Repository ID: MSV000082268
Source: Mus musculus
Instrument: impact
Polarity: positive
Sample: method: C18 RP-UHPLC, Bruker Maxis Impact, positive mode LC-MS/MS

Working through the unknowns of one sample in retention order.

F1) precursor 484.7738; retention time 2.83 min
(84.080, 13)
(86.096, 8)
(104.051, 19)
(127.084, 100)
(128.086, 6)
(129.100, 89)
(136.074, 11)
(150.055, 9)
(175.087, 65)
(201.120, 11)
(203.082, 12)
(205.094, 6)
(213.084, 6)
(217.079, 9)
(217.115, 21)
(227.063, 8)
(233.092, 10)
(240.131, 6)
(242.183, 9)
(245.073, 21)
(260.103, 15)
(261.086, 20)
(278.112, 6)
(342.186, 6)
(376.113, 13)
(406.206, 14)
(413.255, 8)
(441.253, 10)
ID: Small ions: 86.096 C5H12N+, 84.080 C5H10N+.

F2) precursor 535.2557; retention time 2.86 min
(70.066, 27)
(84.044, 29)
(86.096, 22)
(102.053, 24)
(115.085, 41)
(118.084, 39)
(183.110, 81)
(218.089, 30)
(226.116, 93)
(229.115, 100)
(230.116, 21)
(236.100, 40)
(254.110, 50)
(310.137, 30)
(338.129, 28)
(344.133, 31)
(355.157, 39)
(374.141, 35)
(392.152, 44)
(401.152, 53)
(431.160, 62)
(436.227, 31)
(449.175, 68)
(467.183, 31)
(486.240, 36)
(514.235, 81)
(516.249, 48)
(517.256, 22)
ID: Small ions: 115.085 C5H11N2O+, 86.096 C5H12N+, 84.044 C4H6NO+, 70.066 C4H8N+. Often a marker: 86.096 (leucine or isoleucine immonium), 84.044 (glutamate or glutamine fragment), 70.066 (proline immonium); isomers are possible.

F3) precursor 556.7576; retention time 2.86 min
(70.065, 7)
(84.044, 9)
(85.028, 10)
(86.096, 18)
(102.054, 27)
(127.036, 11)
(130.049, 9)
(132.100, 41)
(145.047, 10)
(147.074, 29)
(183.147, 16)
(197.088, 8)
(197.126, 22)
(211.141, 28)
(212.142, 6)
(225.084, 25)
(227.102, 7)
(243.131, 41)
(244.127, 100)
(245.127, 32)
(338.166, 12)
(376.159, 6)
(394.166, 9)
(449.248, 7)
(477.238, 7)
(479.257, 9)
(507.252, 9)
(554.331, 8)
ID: Small ions: 130.049 C5H8NO3+, 102.054 C4H8NO2+, 86.096 C5H12N+, 85.028 C4H5O2+, 84.044 C4H6NO+, 70.065 C4H8N+. Often a marker: 86.096 (leucine or isoleucine immonium); isomers are possible.

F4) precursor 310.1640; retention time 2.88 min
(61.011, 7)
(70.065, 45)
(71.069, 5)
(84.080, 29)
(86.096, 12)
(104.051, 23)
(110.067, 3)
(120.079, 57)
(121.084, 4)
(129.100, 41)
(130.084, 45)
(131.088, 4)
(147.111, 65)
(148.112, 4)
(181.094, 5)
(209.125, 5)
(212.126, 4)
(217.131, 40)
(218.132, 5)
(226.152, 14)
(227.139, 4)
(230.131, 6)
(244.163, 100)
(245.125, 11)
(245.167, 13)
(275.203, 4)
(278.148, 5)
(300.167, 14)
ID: Small ions: 86.096 C5H12N+, 84.080 C5H10N+, 70.065 C4H8N+. Often a marker: 84.080 (lysine or pipecolate immonium), 70.065 (proline immonium); isomers are possible.

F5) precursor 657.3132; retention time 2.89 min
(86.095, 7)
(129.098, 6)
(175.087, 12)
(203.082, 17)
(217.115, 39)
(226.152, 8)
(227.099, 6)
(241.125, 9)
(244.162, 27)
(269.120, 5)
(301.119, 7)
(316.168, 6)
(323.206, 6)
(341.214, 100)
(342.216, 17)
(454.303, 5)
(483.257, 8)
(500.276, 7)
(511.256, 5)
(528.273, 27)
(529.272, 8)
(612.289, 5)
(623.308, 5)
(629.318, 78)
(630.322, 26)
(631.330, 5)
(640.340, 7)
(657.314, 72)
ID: Precursor loses CO to 629.318. Small ions: 86.095 C5H12N+.

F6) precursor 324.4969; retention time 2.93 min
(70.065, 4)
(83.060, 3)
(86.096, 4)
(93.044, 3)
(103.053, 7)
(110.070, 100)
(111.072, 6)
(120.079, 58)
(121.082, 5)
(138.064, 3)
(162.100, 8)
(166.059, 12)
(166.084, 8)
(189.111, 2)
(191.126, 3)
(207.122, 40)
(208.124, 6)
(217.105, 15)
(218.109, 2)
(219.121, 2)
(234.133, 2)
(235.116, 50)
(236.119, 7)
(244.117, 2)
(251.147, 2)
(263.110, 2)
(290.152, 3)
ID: Small ions: 110.070 C5H8N3+, 103.053 C8H7+. Often a marker: 110.070 (histidine immonium); isomers are possible.

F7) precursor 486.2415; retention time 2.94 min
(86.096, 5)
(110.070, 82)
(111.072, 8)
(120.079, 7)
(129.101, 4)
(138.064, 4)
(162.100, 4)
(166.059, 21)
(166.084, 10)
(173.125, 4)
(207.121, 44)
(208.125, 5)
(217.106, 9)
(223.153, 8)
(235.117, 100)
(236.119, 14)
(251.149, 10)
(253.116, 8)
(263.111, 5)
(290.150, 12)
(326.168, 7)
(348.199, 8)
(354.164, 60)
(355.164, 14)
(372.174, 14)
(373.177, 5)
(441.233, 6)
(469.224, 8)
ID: Tentative composition C22H36N3O9+. This ion alone may not settle the call. Confidence 0.53.
Assigned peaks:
  86.096 C5H12N+
  110.070 C5H8N3+
  207.121 C9H19O5+
  217.106 C10H17O5+
  223.153 C10H23O5+
  235.117 C10H19O6+
  251.149 C11H23O6+
  253.116 C12H17N2O4+
  263.111 C11H19O7+
  290.150 C17H22O4+•
  326.168 C15H24N3O5+
  348.199 C16H30NO7+
  354.164 C16H24N3O6+
  355.164 C20H23N2O4+
  372.174 C16H26N3O7+

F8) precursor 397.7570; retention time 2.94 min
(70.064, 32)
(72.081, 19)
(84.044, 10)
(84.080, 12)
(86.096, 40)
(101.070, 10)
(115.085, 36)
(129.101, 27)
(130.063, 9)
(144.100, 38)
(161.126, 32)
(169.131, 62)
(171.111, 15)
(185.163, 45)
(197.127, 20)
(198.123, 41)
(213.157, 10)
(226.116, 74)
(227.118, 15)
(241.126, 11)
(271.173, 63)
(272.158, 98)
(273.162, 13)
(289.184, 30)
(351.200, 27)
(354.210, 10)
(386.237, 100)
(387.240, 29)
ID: Small ions: 101.070 C4H9N2O+, 86.096 C5H12N+, 84.080 C5H10N+, 84.044 C4H6NO+, 72.081 C4H10N+, 70.064 C4H8N+. Often a marker: 86.096 (leucine or isoleucine immonium), 70.064 (proline immonium); isomers are possible.
